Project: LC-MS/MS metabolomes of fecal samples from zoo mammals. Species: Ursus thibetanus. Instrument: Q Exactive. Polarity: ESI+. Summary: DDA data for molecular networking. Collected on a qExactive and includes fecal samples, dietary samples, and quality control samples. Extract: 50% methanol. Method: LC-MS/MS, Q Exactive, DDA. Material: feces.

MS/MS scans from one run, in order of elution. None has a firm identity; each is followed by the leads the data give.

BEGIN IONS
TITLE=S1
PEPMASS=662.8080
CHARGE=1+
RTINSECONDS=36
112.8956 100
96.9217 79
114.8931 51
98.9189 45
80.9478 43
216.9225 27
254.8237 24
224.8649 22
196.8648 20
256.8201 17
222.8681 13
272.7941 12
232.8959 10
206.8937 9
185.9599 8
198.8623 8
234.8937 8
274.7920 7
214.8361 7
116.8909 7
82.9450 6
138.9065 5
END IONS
Reads as inorganic or metal-containing ion.

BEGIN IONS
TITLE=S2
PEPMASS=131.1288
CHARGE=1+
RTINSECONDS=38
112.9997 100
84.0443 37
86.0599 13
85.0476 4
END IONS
Likely formula C5H14N4 ([M+H]+, ion C5H15N4+). Much of the strong signal is not assigned to this ion.

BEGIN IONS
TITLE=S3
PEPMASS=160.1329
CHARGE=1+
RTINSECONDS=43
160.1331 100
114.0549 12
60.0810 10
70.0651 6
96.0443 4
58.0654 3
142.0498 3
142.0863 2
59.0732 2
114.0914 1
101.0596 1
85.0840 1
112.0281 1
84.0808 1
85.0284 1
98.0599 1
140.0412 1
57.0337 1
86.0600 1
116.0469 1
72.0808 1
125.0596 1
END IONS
Composition C8H18NO2+; not identified further.
Peak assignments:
57.0337: C3H5O+ (C5H13NO lost)
58.0654: C3H8N+ (C5H10O2 lost)
60.0810: C3H10N+ (C5H8O2 lost)
70.0651: C4H8N+ (C4H10O2 lost)
72.0808: C4H10N+ (C4H8O2 lost)
84.0808: C5H10N+ (C3H8O2 lost)
85.0284: C4H5O2+ (C4H13N lost)
86.0600: C4H8NO+ (C4H10O lost)
98.0599: C5H8NO+ (C3H10O lost)
101.0596: C5H9O2+ (C3H9N lost)
114.0914: C6H12NO+ (C2H6O lost)
160.1331: C8H18NO2+ (precursor)

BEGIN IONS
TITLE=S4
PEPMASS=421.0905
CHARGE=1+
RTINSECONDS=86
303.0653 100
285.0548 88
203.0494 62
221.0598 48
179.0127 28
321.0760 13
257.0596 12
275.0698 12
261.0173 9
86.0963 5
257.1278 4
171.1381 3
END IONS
Candidate ion formulas, none certain: C23H17O8+, score 0.81. If C23H17O8+: main product ions: 321.0760 C19H13O5+, 303.0653 C19H11O4+, 275.0698 C18H11O3+, 221.0598 C15H9O2+.

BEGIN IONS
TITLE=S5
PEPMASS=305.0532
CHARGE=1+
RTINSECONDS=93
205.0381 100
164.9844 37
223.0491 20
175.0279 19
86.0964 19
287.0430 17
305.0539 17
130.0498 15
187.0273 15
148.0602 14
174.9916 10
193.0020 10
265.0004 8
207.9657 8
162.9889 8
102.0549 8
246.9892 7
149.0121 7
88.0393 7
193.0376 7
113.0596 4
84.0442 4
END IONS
Precursor loses H2O to 287.0430. Small ions: 148.0602 C5H10NO4+, 130.0498 C5H8NO3+, 102.0549 C4H8NO2+, 88.0393 C3H6NO2+, 86.0964 C5H12N+. Possible markers: 86.0964 (leucine or isoleucine immonium).

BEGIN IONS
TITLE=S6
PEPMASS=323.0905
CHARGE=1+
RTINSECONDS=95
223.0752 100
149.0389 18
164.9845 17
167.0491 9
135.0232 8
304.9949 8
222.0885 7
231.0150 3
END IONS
Tentative composition C19H15O5+.
Peak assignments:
167.0491: C12H7O+ (C7H8O4 lost)
223.0752: C15H11O2+ (C4H4O3 lost)

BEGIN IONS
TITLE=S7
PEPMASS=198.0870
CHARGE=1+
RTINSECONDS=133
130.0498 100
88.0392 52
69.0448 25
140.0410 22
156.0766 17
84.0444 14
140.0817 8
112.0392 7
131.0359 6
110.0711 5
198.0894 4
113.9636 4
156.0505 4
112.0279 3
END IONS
Likely formula C8H11N3O3 ([M+H]+, ion C8H12N3O3+). Likely class: Carboxylic acids and derivatives.
Peak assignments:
69.0448: C3H5N2+ (C5H7NO3 lost)
84.0444: C4H6NO+ (C4H6N2O2 lost)
88.0392: C3H6NO2+ (C5H6N2O lost)
110.0711: C5H8N3+ (C3H4O3 lost)
112.0392: C5H6NO2+ (C3H6N2O lost)
130.0498: C5H8NO3+ (C3H4N2 lost)
140.0817: C6H10N3O+ (C2H2O2 lost)
156.0766: C6H10N3O2+ (C2H2O lost)
198.0894: C8H12N3O3+ (precursor)
Ranked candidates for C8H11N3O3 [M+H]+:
2-acetamido-3-pyrazol-1-ylpropanoic acid, CC(=O)NC(Cn1cccn1)C(=O)O (in silico) (0.11)
something else (0.89)

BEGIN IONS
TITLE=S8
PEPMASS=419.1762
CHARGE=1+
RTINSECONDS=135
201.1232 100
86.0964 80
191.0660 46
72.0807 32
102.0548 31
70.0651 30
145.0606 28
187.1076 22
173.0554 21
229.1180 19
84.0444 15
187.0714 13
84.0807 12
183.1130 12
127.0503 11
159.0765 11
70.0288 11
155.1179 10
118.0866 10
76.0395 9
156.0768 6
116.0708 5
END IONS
Likely formula C16H26N4O9 ([M+H]+, ion C16H27N4O9+). Likely class: Polypeptides.
Peak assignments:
70.0288: C3H4NO+
70.0651: C4H8N+
72.0807: C4H10N+
76.0395: C2H6NO2+
84.0444: C4H6NO+
84.0807: C5H10N+
86.0964: C5H12N+
102.0548: C4H8NO2+
116.0708: C5H10NO2+
118.0866: C5H12NO2+
127.0503: C5H7N2O2+
145.0606: C5H9N2O3+
155.1179: C8H15N2O+
156.0768: C6H10N3O2+
159.0765: C6H11N2O3+
173.0554: C6H9N2O4+
183.1130: C9H15N2O2+
187.0714: C7H11N2O4+
187.1076: C8H15N2O3+
191.0660: C6H11N2O5+
201.1232: C9H17N2O3+
229.1180: C10H17N2O4+ (C6H10N2O5 lost)

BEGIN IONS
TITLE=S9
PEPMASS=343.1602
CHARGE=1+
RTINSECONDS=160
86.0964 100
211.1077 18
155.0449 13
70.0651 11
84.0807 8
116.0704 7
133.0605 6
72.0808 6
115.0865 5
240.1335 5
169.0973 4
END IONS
Tentative composition C14H23N4O6+. Another ion of the same compound would help confirm this.
Peak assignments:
70.0651: C4H8N+
72.0808: C4H10N+
84.0807: C5H10N+
86.0964: C5H12N+
115.0865: C5H11N2O+
116.0704: C5H10NO2+
133.0605: C4H9N2O3+
155.0449: C6H7N2O3+ (C8H16N2O3 lost)
169.0973: C8H13N2O2+ (C6H10N2O4 lost)
211.1077: C10H15N2O3+ (C4H8N2O3 lost)
240.1335: C11H18N3O3+ (C3H5NO3 lost)

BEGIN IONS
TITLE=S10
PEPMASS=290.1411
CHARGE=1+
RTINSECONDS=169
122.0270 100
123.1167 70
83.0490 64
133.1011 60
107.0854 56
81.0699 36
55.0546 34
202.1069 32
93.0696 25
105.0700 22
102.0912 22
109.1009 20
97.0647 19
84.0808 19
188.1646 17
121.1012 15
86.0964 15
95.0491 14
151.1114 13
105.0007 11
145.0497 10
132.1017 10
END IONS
Candidate ion formulas, none certain: C13H24NO4S+, score 0.89. Top candidate: [M+H]+ of C13H23NO4S. If C13H24NO4S+: main product ions: 202.1069 C9H16NO4+, 188.1646 C10H22NO2+, 151.1114 C10H15O+, 145.0497 C6H9O4+, 133.1011 C10H13+, 132.1017 C6H14NO2+, 123.1167 C9H15+, 122.0270 C3H8NO2S+, 121.1012 C9H13+, 109.1009 C8H13+, 107.0854 C8H11+, 105.0700 C8H9+, 105.0007 C3H5O2S+, 102.0912 C5H12NO+, 97.0647 C6H9O+, 95.0491 C6H7O+, 93.0696 C7H9+, 86.0964 C5H12N+, 84.0808 C5H10N+, 83.0490 C5H7O+, 81.0699 C6H9+, 55.0546 C4H7+. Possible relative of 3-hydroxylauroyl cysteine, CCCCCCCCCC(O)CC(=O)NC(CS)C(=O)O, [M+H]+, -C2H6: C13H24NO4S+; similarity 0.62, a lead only.

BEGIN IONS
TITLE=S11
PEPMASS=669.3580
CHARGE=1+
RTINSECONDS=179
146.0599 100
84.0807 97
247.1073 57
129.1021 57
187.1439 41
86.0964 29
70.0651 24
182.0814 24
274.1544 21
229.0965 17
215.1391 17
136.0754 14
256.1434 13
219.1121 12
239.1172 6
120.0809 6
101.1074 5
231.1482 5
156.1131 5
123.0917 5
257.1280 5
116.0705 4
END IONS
Small ions: 136.0754 C8H10NO+, 129.1021 C6H13N2O+, 120.0809 C8H10N+, 101.1074 C5H13N2+, 86.0964 C5H12N+, 84.0807 C5H10N+, 70.0651 C4H8N+. Possible markers: 86.0964 (leucine or isoleucine immonium), 84.0807 (lysine or pipecolate immonium), 70.0651 (proline immonium).

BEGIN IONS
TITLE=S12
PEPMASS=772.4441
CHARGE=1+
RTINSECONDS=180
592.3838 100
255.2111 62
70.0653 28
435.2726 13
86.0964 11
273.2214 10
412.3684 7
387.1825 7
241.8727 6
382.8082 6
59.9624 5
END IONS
Precursor loses C6H12O6 to 592.3838. Small ions: 86.0964 C5H12N+, 70.0653 C4H8N+. Possible markers: 70.0653 (proline immonium).

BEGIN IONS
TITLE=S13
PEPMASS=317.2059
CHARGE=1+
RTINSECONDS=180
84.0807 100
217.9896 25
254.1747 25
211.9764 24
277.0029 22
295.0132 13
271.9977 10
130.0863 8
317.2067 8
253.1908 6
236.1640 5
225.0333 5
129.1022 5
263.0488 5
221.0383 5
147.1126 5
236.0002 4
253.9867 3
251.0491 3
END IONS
Likely formula C15H28N2O5 ([M+H]+, ion C15H29N2O5+). Likely class: Carboxylic acids and derivatives.
Peak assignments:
84.0807: C5H10N+
129.1022: C6H13N2O+ (C9H16O4 lost)
130.0863: C6H12NO2+ (C9H17NO3 lost)
147.1126: C6H15N2O2+ (C9H14O3 lost)
236.1640: C14H22NO2+ (CH7NO3 lost)
253.1908: C14H25N2O2+ (CH2O2 + H2O lost)
254.1747: C14H24NO3+ (CH5NO2 lost)
317.2067: C15H29N2O5+ (precursor)
Ranked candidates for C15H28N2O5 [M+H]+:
9-[[(5S)-5-amino-5-carboxypentyl]amino]-9-oxononanoic acid, NC(CCCCNC(=O)CCCCCCCC(=O)O)C(=O)O (0.17)
9-[[(1S)-5-amino-1-carboxypentyl]amino]-9-oxononanoic acid, NCCCCC(NC(=O)CCCCCCCC(=O)O)C(=O)O (in silico) (0.11)
something else (0.72)

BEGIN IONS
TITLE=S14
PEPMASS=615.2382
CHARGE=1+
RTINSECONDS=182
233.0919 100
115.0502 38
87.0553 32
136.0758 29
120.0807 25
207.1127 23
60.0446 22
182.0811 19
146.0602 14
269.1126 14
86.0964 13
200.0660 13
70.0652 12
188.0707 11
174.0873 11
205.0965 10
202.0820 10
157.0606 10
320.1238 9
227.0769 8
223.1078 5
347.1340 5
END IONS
Small ions: 174.0873 C6H12N3O3+, 157.0606 C6H9N2O3+, 136.0758 C8H10NO+, 120.0807 C8H10N+, 115.0502 C4H7N2O2+, 87.0553 C3H7N2O+, 86.0964 C5H12N+, 70.0652 C4H8N+, 60.0446 C2H6NO+. Possible markers: 136.0758 (tyrosine immonium), 120.0807 (phenylalanine immonium). Candidate ion formulas, none certain: C28H35N6O10+, score 0.15.

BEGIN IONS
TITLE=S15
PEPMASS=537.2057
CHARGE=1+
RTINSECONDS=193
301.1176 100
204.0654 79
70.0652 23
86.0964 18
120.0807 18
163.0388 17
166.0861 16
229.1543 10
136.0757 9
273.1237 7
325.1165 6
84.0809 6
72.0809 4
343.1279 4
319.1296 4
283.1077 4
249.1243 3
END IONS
Tentative composition C25H33N2O11+.
Peak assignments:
70.0652: C4H8N+
84.0809: C5H10N+
86.0964: C5H12N+
120.0807: C8H10N+
136.0757: C8H10NO+
163.0388: C9H7O3+
166.0861: C9H12NO2+
204.0654: C11H10NO3+
229.1543: C11H21N2O3+
273.1237: C15H17N2O3+
301.1176: C16H17N2O4+

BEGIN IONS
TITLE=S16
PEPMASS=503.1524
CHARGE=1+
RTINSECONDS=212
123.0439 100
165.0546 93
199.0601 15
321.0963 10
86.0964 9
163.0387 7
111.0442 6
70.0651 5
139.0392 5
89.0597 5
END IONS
Tentative composition C25H27O11+.
Peak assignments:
89.0597: C4H9O2+
111.0442: C6H7O2+
123.0439: C7H7O2+
139.0392: C7H7O3+
163.0387: C9H7O3+
165.0546: C9H9O3+
199.0601: C9H11O5+
321.0963: C16H17O7+ (C9H10O4 lost)

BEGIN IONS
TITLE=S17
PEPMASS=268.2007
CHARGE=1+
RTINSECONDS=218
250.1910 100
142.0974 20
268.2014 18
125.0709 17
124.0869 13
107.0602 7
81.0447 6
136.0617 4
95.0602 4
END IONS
[M+H]+ of C14H25N3O2; best candidate, uncertain: CCCCCCCC(=O)NC(CO)Cc1cnc[nH]1.
Peak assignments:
81.0447: C4H5N2+ (C10H21NO2 lost)
107.0602: C6H7N2+ (C8H19NO2 lost)
124.0869: C6H10N3+ (C8H16O2 lost)
125.0709: C6H9N2O+ (C8H17NO lost)
142.0974: C6H12N3O+ (C8H14O lost)
250.1910: C14H24N3O+ (H2O lost)
268.2014: C14H26N3O2+ (precursor)
Ranked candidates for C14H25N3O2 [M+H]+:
CCCCCCCC(=O)NC(CO)Cc1cnc[nH]1 (0.62)
something else (0.38)

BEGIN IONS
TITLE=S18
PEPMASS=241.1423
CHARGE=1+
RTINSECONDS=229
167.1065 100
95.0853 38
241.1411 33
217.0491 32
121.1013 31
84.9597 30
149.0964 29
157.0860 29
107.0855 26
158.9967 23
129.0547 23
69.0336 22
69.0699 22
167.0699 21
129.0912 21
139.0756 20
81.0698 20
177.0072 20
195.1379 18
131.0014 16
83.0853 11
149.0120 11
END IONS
Likely formula C13H20O4 ([M+H]+, ion C13H21O4+).
Peak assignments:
69.0336: C4H5O+ (C9H16O3 lost)
69.0699: C5H9+ (C8H12O4 lost)
81.0698: C6H9+ (C7H12O4 lost)
83.0853: C6H11+ (C7H10O4 lost)
95.0853: C7H11+ (C6H10O4 lost)
107.0855: C8H11+ (C5H10O4 lost)
121.1013: C9H13+ (C4H8O4 lost)
129.0547: C6H9O3+ (C7H12O lost)
129.0912: C7H13O2+ (C6H8O2 lost)
139.0756: C8H11O2+ (C5H10O2 lost)
149.0964: C10H13O+ (C3H8O3 lost)
157.0860: C8H13O3+ (C5H8O lost)
167.0699: C9H11O3+ (C4H10O lost)
167.1065: C10H15O2+ (C3H6O2 lost)
195.1379: C12H19O2+ (CH2O2 lost)
241.1411: C13H21O4+ (precursor)

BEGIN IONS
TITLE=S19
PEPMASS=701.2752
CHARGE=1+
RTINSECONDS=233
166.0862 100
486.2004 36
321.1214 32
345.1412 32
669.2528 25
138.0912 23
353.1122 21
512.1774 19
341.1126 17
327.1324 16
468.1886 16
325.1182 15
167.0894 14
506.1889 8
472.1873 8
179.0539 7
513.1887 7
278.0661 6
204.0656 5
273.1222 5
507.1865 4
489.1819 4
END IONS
Likely formula C35H42N4O10 ([M+Na]+, ion C35H42N4NaO10+). Likely class: Tetrapyrroles and derivatives. This scan alone may not settle the call.
Peak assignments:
138.0912: C8H12NO+
166.0862: C9H12NO2+
204.0656: C11H10NO3+
278.0661: C13H12NO6+
321.1214: C17H18N2NaO3+
325.1182: C18H17N2O4+
327.1324: C16H20N2NaO4+
341.1126: C18H17N2O5+
353.1122: C19H17N2O5+
468.1886: C26H27N3NaO4+
486.2004: C26H29N3NaO5+
506.1889: C25H29N3NaO7+ (C10H13NO3 lost)
507.1865: C26H27N4O7+ (C9H15NaO3 lost)
512.1774: C27H27N3NaO6+ (C8H15NO4 lost)
669.2528: C34H38N4NaO9+ (CH4O lost)
Ranked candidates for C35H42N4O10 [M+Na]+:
Hv-NCC-1, COC(=O)C1C(=O)c2c([nH]c(Cc3[nH]c(C=O)c(C)c3CCO)c2C)C1c1[nH]c(CC2NC(=O)C(C(O)CO)=C2C)c(C)c1CCC(=O)O (0.33)
something else (0.67)

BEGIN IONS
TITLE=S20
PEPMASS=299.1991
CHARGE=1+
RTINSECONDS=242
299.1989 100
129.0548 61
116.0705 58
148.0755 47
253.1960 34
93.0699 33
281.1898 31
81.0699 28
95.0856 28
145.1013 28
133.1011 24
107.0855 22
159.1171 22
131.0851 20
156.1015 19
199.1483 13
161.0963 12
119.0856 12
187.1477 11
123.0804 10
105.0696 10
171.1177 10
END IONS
Precursor loses H2O to 281.1898. Small ions: 159.1171 C12H15+, 145.1013 C11H13+, 133.1011 C10H13+, 131.0851 C10H11+, 123.0804 C8H11O+, 119.0856 C9H11+, 107.0855 C8H11+, 105.0696 C8H9+, 95.0856 C7H11+, 93.0699 C7H9+, 81.0699 C6H9+.

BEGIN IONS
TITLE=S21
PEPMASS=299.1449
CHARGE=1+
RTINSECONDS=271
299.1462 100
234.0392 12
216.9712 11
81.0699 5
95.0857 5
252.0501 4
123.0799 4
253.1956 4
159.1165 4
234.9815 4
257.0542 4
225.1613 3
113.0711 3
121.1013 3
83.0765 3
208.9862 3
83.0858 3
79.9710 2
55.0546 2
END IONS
Small ions: 159.1165 C12H15+, 123.0799 C8H11O+, 121.1013 C9H13+, 95.0857 C7H11+, 83.0858 C6H11+, 81.0699 C6H9+, 55.0546 C4H7+.

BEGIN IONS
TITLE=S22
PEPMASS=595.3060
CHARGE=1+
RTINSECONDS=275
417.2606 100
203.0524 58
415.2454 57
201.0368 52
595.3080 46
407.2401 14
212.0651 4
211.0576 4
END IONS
Precursor loses C6H12O6 to 415.2454. Candidate ion formulas, none certain: C35H47O6S+, score 0.56; C29H48NaO11+, score 0.44. Top candidate: [M+H]+ of C35H46O6S. If C35H47O6S+: assigned ions: 417.2606 C29H37S+, 415.2454 C29H35S+, 407.2401 C27H35OS+, 203.0524 C12H11OS+, 201.0368 C12H9OS+.
